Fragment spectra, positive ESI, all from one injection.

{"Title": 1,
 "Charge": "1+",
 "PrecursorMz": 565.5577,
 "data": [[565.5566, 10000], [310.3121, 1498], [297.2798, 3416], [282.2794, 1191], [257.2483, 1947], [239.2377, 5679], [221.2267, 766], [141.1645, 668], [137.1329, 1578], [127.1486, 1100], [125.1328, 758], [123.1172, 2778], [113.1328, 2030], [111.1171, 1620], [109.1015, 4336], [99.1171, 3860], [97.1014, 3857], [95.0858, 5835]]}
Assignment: Formula candidates: C37H73O3+ 0.84. If right, neutral C37H72O3, [M+H]+. Assuming C37H73O3+: fragments: 297.2798 C19H37O2+, 257.2483 C16H33O2+, 239.2377 C16H31O+, 221.2267 C16H29+, 141.1645 C10H21+, 137.1329 C10H17+, 127.1486 C9H19+, 125.1328 C9H17+, 123.1172 C9H15+, 113.1328 C8H17+, 111.1171 C8H15+, 109.1015 C8H13+, 99.1171 C7H15+, 97.1014 C7H13+, 95.0858 C7H11+. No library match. Retention 1515 s.

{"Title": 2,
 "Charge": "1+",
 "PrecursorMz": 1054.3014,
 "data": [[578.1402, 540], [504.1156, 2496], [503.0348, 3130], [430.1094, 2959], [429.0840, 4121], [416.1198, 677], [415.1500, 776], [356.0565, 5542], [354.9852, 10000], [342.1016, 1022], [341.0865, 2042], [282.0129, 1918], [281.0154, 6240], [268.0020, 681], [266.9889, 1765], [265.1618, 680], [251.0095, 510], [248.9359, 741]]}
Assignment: Likely siloxane background ion. A better scan would help confirm this. Retention 1517 s.

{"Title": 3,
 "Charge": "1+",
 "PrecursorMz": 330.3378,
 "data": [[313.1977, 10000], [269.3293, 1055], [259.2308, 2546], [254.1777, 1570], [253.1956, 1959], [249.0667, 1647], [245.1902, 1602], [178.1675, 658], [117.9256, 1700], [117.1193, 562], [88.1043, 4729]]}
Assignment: Best ion formula, uncertain: C20H44NO2+. Some main peaks are unassigned, so the spectrum may be mixed. Retention 1520 s.

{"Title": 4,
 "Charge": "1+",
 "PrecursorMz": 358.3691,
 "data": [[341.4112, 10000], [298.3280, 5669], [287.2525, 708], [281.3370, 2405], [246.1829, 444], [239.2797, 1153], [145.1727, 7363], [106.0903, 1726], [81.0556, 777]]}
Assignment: Best ion formula, uncertain: C22H48NO2+. Some main peaks are unassigned, so the spectrum may be mixed. Retention 1520 s.

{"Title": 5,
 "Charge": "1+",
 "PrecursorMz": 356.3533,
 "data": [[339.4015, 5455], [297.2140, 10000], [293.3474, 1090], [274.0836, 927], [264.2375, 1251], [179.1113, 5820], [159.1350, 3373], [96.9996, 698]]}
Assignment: Best ion formula, uncertain: C22H46NO2+. Some main peaks are unassigned, so the spectrum may be mixed. Retention 1524 s.

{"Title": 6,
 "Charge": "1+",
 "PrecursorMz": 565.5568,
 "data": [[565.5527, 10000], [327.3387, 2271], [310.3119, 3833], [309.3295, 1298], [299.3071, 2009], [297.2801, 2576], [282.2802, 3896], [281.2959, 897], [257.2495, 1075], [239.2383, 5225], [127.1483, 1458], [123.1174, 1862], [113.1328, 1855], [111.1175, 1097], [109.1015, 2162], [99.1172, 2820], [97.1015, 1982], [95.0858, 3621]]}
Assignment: Small ions: 127.1483 C9H19+, 123.1174 C9H15+, 113.1328 C8H17+, 111.1175 C8H15+, 109.1015 C8H13+, 99.1172 C7H15+, 97.1015 C7H13+, 95.0858 C7H11+. Formula: undetermined. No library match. Retention 1525 s.

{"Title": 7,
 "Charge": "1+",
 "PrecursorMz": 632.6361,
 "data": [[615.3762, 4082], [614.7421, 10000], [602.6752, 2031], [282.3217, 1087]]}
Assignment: Composition C42H82NO2+; not identified further. A better scan would help confirm this. Some main peaks are unassigned, so the spectrum may be mixed. Retention 1526 s.

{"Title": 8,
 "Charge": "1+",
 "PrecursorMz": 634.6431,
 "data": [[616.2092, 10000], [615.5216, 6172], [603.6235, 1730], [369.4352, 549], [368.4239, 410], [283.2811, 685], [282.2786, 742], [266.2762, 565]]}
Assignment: Best ion formula, uncertain: C42H82NO2+. What was isolated is the M+2 isotope of that ion. Retention 1529 s.

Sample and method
Source: Homo sapiens
MS platform: LTQ Orbitrap Velos
Treatment: viral protein NSP13 plasmid
Time: 48 h
Strain: HEK293T
Material: cells
Title: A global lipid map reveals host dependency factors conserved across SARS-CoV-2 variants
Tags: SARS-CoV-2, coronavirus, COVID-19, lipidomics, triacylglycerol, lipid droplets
